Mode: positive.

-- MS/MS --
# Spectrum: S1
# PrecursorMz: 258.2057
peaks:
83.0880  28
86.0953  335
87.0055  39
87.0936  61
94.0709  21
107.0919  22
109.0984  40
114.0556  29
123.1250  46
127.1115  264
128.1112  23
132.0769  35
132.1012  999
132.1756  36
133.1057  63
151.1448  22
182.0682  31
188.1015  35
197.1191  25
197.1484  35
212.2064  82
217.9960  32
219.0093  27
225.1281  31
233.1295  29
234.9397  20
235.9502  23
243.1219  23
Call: Ion C14H28NO3+, likely [M+H]+ of C14H27NO3; structure open. A better scan would help confirm this. Confidence 0.91. Observed at 3.8 min.
Assigned peaks: 86.0953 = C5H12N+; 127.1115 = C8H15O+; 132.1012 = C6H14NO2+
Candidates for C14H27NO3 [M+H]+, with the chance of each: Leu-C8:0, CCCCCCCC(=O)NC(CC(C)C)C(=O)O: 0.19; 2-(3,5-dimethylhexanoylamino)hexanoic acid, CCCCC(NC(=O)CC(C)CC(C)C)C(=O)O: 0.03; not listed: 0.78

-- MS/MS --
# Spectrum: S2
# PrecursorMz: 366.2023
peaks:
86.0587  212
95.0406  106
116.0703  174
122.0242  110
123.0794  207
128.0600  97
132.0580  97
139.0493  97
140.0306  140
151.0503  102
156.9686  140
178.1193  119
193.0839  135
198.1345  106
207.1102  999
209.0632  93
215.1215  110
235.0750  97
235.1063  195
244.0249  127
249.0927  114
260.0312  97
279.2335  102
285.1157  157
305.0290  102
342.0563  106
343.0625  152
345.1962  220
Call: Ion C18H28N3O5+, likely [M+H]+ of C18H27N3O5; structure open. Confidence 0.80. Observed at 3.6 min.
Assigned peaks: 86.0587 = C4H8NO+; 116.0703 = C5H10NO2+; 123.0794 = C8H11O+; 139.0493 = C6H7N2O2+; 151.0503 = C7H7N2O2+; 193.0839 = C9H11N3O2+•; 235.1063 = C12H15N2O3+
Candidates for C18H27N3O5 [M+H]+, with the chance of each: CCCC(NC(=O)C(NC(=O)c1cc[n+]([O-])cc1)C(C)CC)C(=O)OC: 0.05; Ser-Phe-Leu, CC(C)CC(NC(=O)C(Cc1ccccc1)NC(=O)C(N)CO)C(=O)O: 0.04; Ser-Phe-Ile, CCC(C)C(NC(=O)C(Cc1ccccc1)NC(=O)C(N)CO)C(=O)O: 0.04; Ala-Tyr-Ile, CCC(C)C(NC(=O)C(Cc1ccc(O)cc1)NC(=O)C(C)N)C(=O)O: 0.04; Tyr-Ala-Ile, CCC(C)C(NC(=O)C(C)NC(=O)C(N)Cc1ccc(O)cc1)C(=O)O: 0.03; not listed: 0.80

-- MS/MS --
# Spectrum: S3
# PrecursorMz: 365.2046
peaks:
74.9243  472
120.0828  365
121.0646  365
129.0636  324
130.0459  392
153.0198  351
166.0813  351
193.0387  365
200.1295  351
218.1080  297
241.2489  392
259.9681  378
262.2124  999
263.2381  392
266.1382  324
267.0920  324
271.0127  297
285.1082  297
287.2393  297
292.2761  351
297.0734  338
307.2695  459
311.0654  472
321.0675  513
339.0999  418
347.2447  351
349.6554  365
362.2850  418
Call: Best ion formula, uncertain: C17H30N2NaO5+. This ion alone may not settle the call. Observed at 3.5 min.

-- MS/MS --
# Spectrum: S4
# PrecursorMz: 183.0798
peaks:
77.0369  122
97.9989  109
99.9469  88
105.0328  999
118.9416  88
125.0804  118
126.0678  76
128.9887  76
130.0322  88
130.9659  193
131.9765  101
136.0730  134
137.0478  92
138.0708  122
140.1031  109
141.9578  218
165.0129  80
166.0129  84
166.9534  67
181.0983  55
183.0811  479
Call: [M+H]+ of C13H10O; a weak lead is Benzophenone, O=C(c1ccccc1)c1ccccc1 or something close to it. Observed at 3.8 min.

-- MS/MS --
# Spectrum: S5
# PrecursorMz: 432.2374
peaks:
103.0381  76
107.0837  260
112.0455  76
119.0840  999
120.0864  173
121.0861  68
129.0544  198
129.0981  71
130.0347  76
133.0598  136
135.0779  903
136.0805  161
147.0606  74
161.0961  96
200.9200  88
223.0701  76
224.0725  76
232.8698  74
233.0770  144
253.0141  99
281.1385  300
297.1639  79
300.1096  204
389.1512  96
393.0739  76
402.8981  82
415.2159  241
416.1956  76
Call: Best ion formula, uncertain: C23H31N5NaO2+. Observed at 4.0 min.

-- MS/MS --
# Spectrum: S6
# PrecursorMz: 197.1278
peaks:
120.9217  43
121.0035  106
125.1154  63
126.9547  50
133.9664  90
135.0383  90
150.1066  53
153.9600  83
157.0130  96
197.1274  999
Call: Best ion formula, uncertain: C10H17N2O2+. A better scan would help confirm this. Observed at 3.6 min.

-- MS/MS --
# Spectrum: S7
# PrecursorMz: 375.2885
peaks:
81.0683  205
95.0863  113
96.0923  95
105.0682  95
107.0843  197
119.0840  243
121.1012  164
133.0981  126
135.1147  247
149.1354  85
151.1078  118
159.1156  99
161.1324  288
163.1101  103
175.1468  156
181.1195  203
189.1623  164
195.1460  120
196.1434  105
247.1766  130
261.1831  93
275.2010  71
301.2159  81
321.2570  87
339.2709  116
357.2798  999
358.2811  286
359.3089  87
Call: The ion is C24H39O3+. Observed at 3.7 min.

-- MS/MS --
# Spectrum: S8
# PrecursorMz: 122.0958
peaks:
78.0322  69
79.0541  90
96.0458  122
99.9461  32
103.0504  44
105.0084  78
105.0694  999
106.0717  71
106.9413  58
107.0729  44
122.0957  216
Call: The ion is C8H12N+. A better scan would help confirm this. Confidence 0.97. Observed at 3.7 min.
Assigned peaks: 79.0541 = C6H7+; 105.0694 = C8H9+; 122.0957 = C8H12N+ precursor

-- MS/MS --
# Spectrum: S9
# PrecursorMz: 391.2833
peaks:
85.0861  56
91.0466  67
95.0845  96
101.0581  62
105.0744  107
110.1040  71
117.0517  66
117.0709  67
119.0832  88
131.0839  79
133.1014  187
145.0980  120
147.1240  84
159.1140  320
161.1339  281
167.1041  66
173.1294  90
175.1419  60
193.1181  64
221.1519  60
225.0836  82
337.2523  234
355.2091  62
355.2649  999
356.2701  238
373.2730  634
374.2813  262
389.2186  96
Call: The ion is C24H39O4+. Observed at 3.7 min.

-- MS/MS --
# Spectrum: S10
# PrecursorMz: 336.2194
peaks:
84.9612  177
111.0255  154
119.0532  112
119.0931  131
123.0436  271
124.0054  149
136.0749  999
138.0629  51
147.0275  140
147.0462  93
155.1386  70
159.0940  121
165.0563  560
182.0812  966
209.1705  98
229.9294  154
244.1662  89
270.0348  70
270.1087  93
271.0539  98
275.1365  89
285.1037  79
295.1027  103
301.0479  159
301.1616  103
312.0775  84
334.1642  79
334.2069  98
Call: Fragments with one fitting formula: 136.0749 C8H10NO+, 123.0436 C7H7O2+. Observed at 3.8 min.

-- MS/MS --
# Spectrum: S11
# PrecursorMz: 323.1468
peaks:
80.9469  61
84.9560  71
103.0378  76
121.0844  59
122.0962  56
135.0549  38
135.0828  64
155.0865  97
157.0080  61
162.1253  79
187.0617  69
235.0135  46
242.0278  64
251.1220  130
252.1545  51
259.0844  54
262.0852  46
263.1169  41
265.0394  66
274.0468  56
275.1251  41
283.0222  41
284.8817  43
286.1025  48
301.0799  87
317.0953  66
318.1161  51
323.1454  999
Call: Best ion formula, uncertain: C15H24NaO6+. This ion alone may not settle the call. Observed at 3.8 min.

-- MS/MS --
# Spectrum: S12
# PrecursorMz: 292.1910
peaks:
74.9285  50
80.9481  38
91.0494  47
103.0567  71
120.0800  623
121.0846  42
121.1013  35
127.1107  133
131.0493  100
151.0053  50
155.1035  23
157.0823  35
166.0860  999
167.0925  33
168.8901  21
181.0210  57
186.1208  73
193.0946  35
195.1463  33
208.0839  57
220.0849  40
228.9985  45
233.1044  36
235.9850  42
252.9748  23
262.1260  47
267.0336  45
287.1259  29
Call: [M+H]+ of C17H25NO3; a weak lead is Phe-C8:0, CCCCCCCC(=O)NC(Cc1ccccc1)C(=O)O or something close to it. A better scan would help confirm this. Confidence 0.67. Observed at 3.8 min.
Assigned peaks: 127.1107 = C8H15O+; 131.0493 = C9H7O+; 166.0860 = C9H12NO2+
Candidates for C17H25NO3 [M+H]+, with the chance of each: Phe-C8:0, CCCCCCCC(=O)NC(Cc1ccccc1)C(=O)O: 0.47; not listed: 0.53

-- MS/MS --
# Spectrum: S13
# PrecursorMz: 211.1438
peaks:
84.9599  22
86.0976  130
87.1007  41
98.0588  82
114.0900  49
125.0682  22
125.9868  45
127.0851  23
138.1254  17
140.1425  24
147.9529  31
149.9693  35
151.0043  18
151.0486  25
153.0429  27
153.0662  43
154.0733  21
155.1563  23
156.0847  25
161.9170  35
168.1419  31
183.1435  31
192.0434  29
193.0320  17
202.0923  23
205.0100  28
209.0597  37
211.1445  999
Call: Best ion formula, uncertain: C11H19N2O2+. Observed at 3.6 min.

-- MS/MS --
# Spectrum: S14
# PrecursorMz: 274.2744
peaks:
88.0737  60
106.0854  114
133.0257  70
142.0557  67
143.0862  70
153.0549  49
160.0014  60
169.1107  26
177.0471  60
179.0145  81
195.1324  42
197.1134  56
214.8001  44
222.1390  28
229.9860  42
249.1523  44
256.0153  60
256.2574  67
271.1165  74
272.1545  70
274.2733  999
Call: The ion is C16H36NO2+. A better scan would help confirm this. Observed at 3.4 min.

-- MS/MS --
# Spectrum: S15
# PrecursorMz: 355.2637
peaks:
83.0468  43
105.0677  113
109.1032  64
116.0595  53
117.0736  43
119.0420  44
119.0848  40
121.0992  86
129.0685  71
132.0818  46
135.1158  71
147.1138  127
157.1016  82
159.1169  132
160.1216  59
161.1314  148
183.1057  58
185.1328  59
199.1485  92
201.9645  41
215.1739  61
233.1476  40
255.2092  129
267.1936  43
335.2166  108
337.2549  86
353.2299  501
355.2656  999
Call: Fragments with one fitting formula: 161.1314 C12H17+, 135.1158 C10H15+, 119.0848 C9H11+. Observed at 3.4 min.

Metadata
Organism listed for the study: Homo sapiens
Instrument: maXis
Study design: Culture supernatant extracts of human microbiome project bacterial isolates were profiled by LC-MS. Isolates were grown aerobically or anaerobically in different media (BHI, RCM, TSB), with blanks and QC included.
This injection: setting: anaerobic; strain: Lactobacillus jensenii 208-1; method: C18 reverse phase, positive ESI, maXis Impact HD; material: culture supernatant; medium: brain heart infusion broth; extract: SPE, 100% methanol elution
Project: HMP cultures full set
Tags: bacteria, cultures, gut
Repository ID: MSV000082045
